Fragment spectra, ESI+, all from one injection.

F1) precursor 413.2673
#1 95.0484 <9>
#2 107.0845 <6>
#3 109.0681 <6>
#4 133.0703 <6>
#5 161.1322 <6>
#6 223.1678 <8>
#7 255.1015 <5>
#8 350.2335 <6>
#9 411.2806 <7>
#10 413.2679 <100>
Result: Ion formula probably C24H38NaO4+. RT = 4.8 min

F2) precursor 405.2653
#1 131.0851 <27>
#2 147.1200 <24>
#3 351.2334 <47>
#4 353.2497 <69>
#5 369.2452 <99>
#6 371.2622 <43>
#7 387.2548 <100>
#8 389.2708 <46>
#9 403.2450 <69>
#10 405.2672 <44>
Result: Losses from the precursor: H2O to 387.2548, 3 H2O to 351.2334. Small ions: 131.0851 C10H11+. No confident formula. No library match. RT = 4.6 min

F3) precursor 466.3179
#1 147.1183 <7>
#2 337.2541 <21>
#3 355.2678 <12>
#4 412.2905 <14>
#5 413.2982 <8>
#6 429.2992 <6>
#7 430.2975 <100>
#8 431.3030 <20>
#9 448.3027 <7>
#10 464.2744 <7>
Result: [M+H]+ of C26H43NO6; a weak lead is glycohyocholic acid, CC(CCC(=O)NCC(=O)O)C1CCC2C3C(O)C(O)C4CC(O)CCC4(C)C3CCC12C or something close to it. Class: Steroids and steroid derivatives. Estimated probability 0.55. RT = 4.5 min.
Annotated peaks: 337.2541 = C24H33O+; 430.2975 = C26H40NO4+; 448.3027 = C26H42NO5+

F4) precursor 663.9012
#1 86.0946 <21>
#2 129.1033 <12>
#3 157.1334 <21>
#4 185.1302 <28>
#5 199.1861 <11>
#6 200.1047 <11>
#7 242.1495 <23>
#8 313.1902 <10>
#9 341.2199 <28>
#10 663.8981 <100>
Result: Small ions: 129.1033 C6H13N2O+. No confident formula. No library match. RT = 4.6 min

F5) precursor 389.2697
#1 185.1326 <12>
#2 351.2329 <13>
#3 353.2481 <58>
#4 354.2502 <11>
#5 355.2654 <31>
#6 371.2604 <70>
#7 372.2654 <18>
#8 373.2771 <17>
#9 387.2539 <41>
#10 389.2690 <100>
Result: Ion formula C24H37O4+; adduct and structure open. RT = 5.0 min

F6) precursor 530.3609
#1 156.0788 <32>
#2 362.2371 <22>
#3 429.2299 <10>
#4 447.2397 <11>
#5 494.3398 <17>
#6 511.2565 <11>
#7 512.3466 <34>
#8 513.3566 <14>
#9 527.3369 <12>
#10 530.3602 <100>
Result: [M+H]+ of C30H47N3O5; a weak lead is His-CDCA, CC(CCC(=O)NC(Cc1cnc[nH]1)C(=O)O)C1CCC2C3C(O)CC4CC(O)CCC4(C)C3CCC12C or something close to it. RT = 5.0 min

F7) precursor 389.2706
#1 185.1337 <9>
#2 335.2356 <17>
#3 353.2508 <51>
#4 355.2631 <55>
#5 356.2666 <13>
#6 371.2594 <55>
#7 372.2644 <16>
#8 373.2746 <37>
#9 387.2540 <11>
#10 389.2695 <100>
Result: Ion formula C24H37O4+; adduct and structure open. RT = 4.8 min

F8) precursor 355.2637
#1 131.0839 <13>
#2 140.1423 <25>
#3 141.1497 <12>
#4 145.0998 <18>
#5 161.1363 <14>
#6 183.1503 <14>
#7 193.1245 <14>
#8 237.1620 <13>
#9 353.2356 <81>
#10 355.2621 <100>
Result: Ion formula C24H35O2+; adduct and structure open. A better scan would help confirm this. RT = 5.0 min

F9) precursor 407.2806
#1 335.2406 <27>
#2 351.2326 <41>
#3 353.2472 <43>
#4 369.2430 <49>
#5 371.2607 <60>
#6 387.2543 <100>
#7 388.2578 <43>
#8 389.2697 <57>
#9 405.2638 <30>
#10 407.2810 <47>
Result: Likely formula C24H38O5 ([M+H]+, ion C24H39O5+). RT = 4.8 min

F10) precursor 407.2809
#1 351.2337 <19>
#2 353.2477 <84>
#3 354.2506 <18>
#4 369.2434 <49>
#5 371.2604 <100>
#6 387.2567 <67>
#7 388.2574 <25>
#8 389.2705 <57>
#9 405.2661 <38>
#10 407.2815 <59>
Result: Likely formula C24H38O5 ([M+H]+, ion C24H39O5+). RT = 5.0 min

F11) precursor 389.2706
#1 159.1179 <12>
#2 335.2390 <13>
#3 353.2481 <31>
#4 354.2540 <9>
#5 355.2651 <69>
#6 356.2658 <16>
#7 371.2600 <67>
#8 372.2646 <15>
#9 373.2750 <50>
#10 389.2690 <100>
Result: Ion formula C24H37O4+; adduct and structure open. RT = 4.8 min

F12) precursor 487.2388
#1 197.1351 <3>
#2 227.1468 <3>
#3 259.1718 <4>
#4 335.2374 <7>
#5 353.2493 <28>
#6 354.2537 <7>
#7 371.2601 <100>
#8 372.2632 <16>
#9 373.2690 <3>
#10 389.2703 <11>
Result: Likely formula C24H38O8S ([M+H]+, ion C24H39O8S+). Class: Steroids and steroid derivatives. Estimated probability 0.77. RT = 4.6 min.
Annotated peaks: 259.1718 = C14H27O2S+; 353.2493 = C21H37O2S+; 371.2601 = C21H39O3S+; 389.2703 = C24H37O4+
Structure candidates for C24H38O8S [M+H]+, most likely first: CC(CCC(=O)O)C1CCC2C3C(OS(=O)(=O)O)CC4CC(=O)CCC4(C)C3CC(O)C12C (32%); CC(CCC(=O)O)C1CCC2C3C(O)CC4CC(=O)CCC4(C)C3CC(OS(=O)(=O)O)C12C (in silico) (4%); CC(CCC(=O)O)C1CCC2C3C(O)C=C4CC(OS(=O)(=O)O)CCC4(C)C3CC(O)C12C (in silico) (3%); other (61%)

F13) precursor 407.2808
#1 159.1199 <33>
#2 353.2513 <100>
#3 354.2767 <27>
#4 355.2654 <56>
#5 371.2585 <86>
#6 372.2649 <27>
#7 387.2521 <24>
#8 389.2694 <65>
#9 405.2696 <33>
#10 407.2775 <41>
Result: Ion formula C24H39O5+; adduct and structure open. Possibly formed in the source. RT = 5.1 min

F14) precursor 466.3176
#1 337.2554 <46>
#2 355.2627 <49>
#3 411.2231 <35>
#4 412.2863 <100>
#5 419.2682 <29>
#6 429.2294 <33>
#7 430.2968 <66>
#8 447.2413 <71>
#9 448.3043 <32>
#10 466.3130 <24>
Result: Ion formula C26H44NO6+; adduct and structure open. RT = 5.1 min

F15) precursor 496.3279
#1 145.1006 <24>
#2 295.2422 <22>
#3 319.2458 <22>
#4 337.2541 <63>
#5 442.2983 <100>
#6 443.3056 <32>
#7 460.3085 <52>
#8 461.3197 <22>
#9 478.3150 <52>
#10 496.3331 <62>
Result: Losses from the precursor: H2O to 478.3150. No confident formula. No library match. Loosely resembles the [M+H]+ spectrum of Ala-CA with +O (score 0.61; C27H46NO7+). RT = 4.9 min

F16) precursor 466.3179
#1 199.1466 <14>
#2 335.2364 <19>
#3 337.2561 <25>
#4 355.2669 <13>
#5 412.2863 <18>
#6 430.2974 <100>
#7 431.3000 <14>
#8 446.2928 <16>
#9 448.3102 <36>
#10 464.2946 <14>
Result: [M+H]+ of C26H43NO6; a weak lead is glycocholic acid, CC(CCC(=O)NCC(=O)O)C1CCC2C3C(O)CC4CC(O)CCC4(C)C3CC(O)C12C or something close to it. Class: Steroids and steroid derivatives. Estimated probability 0.56. RT = 4.6 min.
Annotated peaks: 335.2364 = C24H31O+; 337.2561 = C17H37O6+; 412.2863 = C26H38NO3+; 430.2974 = C26H40NO4+
Structure candidates for C26H43NO6 [M+H]+, most likely first: CC(CCC(=O)NCC(=O)O)C1CCC2C3(O)CCC4CC(O)CCC4(C)C3CC(O)C12C (9%); glycohyocholic acid, CC(CCC(=O)NCC(=O)O)C1CCC2C3C(O)C(O)C4CC(O)CCC4(C)C3CCC12C (6%); glycocholic acid, CC(CCC(=O)NCC(=O)O)C1CCC2C3C(O)CC4CC(O)CCC4(C)C3CC(O)C12C (5%); CC(CCC(=O)NCC(=O)O)C1CCC2C3CC(O)C4(O)CC(O)CCC4(C)C3CCC12C (3%); other (77%)

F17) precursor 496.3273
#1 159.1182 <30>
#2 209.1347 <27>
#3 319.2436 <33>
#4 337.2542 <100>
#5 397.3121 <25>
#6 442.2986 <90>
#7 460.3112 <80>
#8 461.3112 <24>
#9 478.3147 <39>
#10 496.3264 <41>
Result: [M+H]+ of C27H45NO7; a weak lead is Ser-CA, CC(CCC(=O)NC(CO)C(=O)O)C1CCC2C3C(O)CC4CC(O)CCC4(C)C3CC(O)C12C or something close to it. Class: Steroids and steroid derivatives. Estimated probability 0.56. RT = 4.9 min.
Annotated peaks: 319.2436 = C24H31+; 337.2542 = C24H33O+; 442.2986 = C27H40NO4+; 461.3112 = C27H43NO5+•; 478.3147 = C27H44NO6+; 496.3264 = C27H46NO7+ precursor
Structure candidates for C27H45NO7 [M+H]+, most likely first: Ser-CA, CC(CCC(=O)NC(CO)C(=O)O)C1CCC2C3C(O)CC4CC(O)CCC4(C)C3CC(O)C12C (8%); CC(CCC(=O)NCCC(=O)O)C1CCC2C3C(O)CC4CC(O)CC(O)C4(C)C3CC(O)C12C (3%); other (89%)

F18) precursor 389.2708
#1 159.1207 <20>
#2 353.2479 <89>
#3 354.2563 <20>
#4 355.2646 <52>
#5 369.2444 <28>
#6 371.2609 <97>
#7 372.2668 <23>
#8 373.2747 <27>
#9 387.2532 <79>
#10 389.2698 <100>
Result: Ion formula C24H37O4+; adduct and structure open. RT = 5.0 min

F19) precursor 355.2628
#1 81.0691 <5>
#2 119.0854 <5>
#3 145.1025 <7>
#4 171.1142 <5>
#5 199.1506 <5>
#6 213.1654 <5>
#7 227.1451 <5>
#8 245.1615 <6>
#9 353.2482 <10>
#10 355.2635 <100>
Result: Ion formula C24H35O2+; adduct and structure open. A better scan would help confirm this. RT = 4.7 min

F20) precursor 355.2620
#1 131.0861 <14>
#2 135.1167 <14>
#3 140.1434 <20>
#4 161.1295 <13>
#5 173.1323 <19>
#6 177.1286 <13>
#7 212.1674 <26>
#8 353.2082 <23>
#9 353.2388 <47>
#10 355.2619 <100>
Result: Ion formula probably C24H35O2+. A better scan would help confirm this. RT = 5.0 min

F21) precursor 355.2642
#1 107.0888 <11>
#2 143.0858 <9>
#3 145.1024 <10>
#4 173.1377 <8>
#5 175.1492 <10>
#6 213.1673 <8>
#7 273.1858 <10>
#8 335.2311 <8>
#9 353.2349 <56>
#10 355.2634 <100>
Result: Ion formula probably C24H35O2+. RT = 5.0 min

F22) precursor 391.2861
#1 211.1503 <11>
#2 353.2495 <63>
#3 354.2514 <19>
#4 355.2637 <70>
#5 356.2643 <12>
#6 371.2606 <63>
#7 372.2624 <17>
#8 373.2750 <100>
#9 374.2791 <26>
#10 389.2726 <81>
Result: Ion formula C24H39O4+; adduct and structure open. RT = 4.9 min

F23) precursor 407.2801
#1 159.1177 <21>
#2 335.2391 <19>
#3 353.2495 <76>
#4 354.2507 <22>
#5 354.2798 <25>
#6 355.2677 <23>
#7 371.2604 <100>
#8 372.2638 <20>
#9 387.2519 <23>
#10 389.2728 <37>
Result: Ion formula C24H39O5+; adduct and structure open. Possibly formed in the source. RT = 5.1 min

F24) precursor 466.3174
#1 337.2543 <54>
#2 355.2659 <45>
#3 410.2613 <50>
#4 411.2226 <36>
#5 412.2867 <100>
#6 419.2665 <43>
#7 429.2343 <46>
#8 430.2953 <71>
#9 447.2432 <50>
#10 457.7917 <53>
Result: Ion formula C26H44NO6+; adduct and structure open. RT = 5.1 min

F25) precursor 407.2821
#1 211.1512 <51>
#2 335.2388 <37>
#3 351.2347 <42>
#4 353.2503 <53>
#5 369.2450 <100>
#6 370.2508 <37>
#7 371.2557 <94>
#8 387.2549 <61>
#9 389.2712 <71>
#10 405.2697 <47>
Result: Losses from the precursor: H2O to 389.2712, 3 H2O to 353.2503. No confident formula. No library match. RT = 4.6 min

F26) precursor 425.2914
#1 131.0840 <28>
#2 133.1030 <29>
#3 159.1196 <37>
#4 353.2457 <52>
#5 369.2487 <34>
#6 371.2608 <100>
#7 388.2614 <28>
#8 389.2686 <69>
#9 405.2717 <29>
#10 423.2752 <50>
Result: Ion formula C24H41O6+; adduct and structure open. RT = 4.7 min

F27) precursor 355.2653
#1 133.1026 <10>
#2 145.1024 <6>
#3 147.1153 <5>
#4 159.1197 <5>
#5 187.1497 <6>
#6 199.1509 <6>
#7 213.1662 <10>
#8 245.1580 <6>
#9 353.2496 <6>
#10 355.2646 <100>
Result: Ion formula C24H35O2+; adduct and structure open. A better scan would help confirm this. RT = 4.7 min

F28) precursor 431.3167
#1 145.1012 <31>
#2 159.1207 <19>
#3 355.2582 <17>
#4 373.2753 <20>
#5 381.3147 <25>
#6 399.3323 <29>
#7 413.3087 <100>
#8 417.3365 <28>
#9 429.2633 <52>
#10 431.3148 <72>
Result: Ion formula probably C27H43O4+. RT = 5.0 min

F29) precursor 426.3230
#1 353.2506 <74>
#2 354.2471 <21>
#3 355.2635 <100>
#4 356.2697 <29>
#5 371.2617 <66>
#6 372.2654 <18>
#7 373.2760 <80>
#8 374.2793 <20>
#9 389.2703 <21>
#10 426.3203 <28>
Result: [M+NH4]+ of C24H40O5; probably cholic acid, CC(CCC(=O)O)C1CCC2C3C(O)CC4CC(O)CCC4(C)C3CC(O)C12C or a near isomer. RT = 5.1 min

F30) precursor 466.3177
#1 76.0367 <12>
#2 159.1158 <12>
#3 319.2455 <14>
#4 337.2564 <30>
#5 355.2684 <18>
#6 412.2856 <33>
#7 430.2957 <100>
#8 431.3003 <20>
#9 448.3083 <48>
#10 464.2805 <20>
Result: [M+H]+ of C26H43NO6; a weak lead is glycohyocholic acid, CC(CCC(=O)NCC(=O)O)C1CCC2C3C(O)C(O)C4CC(O)CCC4(C)C3CCC12C or something close to it. Class: Steroids and steroid derivatives. Estimated probability 0.56. RT = 4.6 min.
Annotated peaks: 159.1158 = C12H15+; 337.2564 = C17H37O6+; 412.2856 = C26H38NO3+; 430.2957 = C26H40NO4+; 448.3083 = C26H42NO5+

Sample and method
Organism: Mus musculus
Instrument: maXis
This injection: strain: C57Bl/6; health: obese no IgA; time: 11 months; treatment: high-fat diet; antibiotics: none; genotype: Iga knockout; extract: ethanol-water (9:1); material: feces; method: reverse phase C18, ESI positive, maXis Impact HD
Data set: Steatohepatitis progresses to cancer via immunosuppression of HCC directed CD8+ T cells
